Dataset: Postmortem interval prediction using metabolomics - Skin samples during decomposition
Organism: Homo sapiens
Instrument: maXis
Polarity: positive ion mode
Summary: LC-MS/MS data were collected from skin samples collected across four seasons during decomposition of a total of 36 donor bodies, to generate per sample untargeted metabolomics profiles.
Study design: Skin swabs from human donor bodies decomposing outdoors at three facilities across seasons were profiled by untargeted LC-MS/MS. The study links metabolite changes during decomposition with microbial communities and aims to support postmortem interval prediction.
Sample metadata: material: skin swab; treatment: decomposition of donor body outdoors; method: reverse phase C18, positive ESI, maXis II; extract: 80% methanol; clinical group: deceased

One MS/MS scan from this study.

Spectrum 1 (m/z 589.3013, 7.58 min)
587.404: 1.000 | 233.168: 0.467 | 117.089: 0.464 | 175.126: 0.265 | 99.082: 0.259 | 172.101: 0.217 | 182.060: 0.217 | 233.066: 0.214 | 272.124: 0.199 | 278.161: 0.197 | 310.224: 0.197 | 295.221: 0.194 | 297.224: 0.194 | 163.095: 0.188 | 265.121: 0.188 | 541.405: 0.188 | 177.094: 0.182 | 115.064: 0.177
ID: Fragments with one fitting formula: 99.082 C6H11O+. No formula scored well. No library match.
